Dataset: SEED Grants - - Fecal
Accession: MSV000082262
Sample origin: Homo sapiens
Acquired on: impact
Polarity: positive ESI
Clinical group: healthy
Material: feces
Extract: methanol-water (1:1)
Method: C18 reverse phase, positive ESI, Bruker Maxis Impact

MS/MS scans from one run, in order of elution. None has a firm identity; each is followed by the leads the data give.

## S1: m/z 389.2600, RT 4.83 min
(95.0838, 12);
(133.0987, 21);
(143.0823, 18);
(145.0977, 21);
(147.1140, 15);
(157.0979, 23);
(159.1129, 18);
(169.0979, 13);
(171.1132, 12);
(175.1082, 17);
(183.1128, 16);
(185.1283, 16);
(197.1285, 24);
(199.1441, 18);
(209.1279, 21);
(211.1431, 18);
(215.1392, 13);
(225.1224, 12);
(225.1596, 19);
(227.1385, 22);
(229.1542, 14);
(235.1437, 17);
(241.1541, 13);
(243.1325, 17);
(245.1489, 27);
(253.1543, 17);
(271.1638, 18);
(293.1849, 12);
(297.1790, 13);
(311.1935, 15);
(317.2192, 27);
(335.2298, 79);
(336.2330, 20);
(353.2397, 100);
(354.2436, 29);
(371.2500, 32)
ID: Precursor loses H2O to 371.2500, 2 H2O to 353.2397, 3 H2O to 335.2298. No formula scored well. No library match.

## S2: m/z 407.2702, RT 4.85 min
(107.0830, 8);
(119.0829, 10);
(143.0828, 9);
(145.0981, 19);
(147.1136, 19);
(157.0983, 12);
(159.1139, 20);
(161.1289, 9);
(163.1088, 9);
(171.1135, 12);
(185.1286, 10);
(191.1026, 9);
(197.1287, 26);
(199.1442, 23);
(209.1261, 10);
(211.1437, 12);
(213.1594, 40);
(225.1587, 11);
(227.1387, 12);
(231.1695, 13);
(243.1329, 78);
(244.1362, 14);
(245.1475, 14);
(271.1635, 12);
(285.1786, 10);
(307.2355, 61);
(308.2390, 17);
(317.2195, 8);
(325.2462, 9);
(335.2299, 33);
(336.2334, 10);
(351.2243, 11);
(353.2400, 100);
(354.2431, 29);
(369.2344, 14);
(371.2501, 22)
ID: Precursor loses 2 H2O to 371.2501, 3 H2O to 353.2400. No formula scored well. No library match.

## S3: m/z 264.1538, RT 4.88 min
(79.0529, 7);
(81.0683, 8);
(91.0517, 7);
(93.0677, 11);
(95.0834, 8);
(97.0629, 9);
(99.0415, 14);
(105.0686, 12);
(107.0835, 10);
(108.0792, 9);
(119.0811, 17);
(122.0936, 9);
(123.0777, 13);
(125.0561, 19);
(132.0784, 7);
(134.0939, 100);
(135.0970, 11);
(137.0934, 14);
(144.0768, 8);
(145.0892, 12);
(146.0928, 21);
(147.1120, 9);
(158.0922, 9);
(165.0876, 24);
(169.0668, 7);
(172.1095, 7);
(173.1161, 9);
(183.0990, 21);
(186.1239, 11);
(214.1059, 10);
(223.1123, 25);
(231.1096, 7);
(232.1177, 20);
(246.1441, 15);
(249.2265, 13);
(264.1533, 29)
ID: Precursor loses H2O to 246.1441. Tentative formulas, best first: C10H22N3O5+, score 0.37. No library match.

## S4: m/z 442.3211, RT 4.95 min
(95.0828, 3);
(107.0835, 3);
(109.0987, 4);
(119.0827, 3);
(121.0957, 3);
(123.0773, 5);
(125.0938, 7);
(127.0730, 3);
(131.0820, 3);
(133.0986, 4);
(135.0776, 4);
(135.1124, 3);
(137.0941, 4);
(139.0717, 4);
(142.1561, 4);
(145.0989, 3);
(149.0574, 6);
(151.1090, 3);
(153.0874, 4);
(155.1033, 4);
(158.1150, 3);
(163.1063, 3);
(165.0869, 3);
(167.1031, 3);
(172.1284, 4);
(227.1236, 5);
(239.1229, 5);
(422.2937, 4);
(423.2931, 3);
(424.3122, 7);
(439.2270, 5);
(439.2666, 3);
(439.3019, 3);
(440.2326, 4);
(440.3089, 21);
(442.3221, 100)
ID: Precursor loses H2O to 424.3122. No formula scored well. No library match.

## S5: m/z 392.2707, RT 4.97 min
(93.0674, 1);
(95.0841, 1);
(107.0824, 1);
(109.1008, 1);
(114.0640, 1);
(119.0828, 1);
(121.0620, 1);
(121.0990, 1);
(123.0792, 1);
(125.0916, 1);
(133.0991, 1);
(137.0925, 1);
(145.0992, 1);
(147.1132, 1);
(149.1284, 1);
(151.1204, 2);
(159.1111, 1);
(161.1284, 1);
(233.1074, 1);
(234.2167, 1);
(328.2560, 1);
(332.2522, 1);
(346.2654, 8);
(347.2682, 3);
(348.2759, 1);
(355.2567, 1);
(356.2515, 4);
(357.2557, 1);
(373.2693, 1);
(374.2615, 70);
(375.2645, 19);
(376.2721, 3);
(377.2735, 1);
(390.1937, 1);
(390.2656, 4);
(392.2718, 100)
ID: Precursor loses H2O to 374.2615, CH2O2 to 346.2654. No formula scored well. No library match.

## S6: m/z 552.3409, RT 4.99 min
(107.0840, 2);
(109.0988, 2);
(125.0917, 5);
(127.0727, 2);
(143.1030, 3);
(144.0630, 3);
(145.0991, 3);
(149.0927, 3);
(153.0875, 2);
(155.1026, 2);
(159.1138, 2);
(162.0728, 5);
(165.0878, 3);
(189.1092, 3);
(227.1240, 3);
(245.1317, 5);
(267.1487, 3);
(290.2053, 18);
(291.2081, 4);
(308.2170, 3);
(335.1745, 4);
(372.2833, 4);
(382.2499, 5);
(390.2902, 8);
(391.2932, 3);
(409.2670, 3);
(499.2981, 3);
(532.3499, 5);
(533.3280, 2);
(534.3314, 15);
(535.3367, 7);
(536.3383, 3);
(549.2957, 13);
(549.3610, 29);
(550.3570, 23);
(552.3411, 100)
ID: Precursor loses H2O to 534.3314, C6H10O5 to 390.2902. No formula scored well. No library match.

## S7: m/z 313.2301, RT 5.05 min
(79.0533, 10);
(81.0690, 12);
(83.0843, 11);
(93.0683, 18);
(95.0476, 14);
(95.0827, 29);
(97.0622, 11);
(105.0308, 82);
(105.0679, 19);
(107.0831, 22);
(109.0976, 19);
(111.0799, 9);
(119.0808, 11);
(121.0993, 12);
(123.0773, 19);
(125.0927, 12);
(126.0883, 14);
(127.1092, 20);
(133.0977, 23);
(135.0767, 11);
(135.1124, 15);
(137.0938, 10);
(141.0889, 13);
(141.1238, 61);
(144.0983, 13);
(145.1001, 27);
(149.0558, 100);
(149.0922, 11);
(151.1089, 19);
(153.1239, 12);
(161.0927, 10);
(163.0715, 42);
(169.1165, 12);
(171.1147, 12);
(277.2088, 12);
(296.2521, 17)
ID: Precursor loses 2 H2O to 277.2088. Fragments with one fitting formula: 83.0843 C6H11+. No formula scored well. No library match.

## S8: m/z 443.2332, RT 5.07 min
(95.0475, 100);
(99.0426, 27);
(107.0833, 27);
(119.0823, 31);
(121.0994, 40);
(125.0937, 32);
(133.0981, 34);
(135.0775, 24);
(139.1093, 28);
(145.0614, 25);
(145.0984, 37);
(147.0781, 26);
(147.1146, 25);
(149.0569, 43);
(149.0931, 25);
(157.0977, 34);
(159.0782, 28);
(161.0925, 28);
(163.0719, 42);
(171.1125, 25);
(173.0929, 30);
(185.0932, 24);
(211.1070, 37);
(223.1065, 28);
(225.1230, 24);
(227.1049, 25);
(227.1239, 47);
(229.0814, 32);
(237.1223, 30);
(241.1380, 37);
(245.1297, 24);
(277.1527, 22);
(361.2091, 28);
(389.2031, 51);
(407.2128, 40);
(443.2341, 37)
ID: Precursor loses 2 H2O to 407.2128, 3 H2O to 389.2031. No formula scored well. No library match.

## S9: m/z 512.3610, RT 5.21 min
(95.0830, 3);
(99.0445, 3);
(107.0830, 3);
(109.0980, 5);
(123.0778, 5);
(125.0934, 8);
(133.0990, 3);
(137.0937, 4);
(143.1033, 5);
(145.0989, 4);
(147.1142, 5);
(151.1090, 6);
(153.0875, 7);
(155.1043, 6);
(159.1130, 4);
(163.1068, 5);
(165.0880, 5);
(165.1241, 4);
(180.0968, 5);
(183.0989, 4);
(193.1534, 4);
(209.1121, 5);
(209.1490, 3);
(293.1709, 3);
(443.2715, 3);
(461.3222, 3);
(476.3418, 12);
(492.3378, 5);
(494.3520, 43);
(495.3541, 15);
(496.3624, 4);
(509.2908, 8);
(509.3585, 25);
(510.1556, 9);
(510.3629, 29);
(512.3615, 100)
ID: Precursor loses H2O to 494.3520, 2 H2O to 476.3418. No formula scored well. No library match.

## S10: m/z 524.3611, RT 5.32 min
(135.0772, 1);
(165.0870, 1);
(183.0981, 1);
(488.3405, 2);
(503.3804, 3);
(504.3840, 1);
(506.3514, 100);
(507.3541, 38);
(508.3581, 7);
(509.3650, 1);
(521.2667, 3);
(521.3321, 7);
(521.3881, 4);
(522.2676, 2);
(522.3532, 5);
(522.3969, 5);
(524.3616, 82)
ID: Precursor loses H2O to 506.3514. Tentative formulas, best first: C29H50NO7+, score 0.81. If right, neutral C29H49NO7, [M+H]+. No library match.

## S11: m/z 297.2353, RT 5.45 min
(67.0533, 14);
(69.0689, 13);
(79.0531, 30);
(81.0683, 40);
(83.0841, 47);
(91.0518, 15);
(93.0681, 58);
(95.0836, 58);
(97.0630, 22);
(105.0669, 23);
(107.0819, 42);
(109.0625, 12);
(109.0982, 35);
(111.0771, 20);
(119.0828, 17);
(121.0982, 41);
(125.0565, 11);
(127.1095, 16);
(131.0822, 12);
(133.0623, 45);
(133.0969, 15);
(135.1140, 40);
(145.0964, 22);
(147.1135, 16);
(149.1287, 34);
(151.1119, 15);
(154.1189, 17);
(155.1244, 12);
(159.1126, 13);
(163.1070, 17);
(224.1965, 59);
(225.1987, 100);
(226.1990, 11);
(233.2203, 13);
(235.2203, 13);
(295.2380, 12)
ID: Precursor loses CH2O2 + H2O to 233.2203. Fragments with one fitting formula: 83.0841 C6H11+, 69.0689 C5H9+. No formula scored well. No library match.

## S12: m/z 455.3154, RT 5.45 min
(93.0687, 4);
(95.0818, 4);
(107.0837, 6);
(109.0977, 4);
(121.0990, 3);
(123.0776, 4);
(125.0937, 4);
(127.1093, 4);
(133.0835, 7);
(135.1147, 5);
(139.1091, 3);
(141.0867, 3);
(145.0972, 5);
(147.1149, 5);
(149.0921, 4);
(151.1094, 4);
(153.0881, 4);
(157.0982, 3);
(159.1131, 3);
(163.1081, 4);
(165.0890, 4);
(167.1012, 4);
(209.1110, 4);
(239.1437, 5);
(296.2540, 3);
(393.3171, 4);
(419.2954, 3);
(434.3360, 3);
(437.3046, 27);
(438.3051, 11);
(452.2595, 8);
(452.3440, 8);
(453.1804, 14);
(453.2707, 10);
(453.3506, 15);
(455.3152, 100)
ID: Precursor loses H2O to 437.3046, 2 H2O to 419.2954. No formula scored well. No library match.

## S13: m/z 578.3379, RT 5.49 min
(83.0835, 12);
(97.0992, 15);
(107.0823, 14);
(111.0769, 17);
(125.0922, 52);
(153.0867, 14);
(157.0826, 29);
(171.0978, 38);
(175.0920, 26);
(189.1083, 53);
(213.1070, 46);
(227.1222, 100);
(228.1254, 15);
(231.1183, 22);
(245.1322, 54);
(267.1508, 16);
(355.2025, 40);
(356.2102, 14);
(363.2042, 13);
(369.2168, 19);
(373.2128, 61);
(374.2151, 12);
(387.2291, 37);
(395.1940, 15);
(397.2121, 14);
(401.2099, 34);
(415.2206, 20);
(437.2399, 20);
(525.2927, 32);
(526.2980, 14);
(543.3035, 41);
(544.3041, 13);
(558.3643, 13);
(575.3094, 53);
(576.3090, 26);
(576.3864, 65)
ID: Fragments with one fitting formula: 97.0992 C7H13+, 83.0835 C6H11+. No formula scored well. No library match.

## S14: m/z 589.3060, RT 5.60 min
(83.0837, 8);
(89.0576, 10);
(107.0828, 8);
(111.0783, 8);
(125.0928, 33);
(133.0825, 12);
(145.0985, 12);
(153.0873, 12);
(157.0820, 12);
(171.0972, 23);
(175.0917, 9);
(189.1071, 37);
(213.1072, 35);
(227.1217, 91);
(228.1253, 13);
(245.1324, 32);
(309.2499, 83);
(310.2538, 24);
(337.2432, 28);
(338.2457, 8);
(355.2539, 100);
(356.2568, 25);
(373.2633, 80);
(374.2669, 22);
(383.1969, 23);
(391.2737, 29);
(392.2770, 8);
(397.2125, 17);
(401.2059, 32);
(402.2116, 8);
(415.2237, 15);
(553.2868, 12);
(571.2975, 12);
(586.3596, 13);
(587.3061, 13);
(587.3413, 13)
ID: Precursor loses H2O to 571.2975, 2 H2O to 553.2868. Fragments with one fitting formula: 89.0576 C4H9O2+, 83.0837 C6H11+. No formula scored well. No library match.

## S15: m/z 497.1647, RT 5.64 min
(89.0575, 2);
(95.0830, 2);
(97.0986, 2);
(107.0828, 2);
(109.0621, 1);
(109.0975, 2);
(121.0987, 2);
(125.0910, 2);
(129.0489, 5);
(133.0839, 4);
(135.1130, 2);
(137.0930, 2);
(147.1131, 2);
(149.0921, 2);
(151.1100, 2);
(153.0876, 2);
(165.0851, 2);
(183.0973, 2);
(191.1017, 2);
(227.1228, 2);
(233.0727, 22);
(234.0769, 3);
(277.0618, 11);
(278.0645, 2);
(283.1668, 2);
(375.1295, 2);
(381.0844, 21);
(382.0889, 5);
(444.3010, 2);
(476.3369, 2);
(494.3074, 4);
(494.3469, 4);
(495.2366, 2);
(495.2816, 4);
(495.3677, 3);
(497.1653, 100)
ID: No formula scored well. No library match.
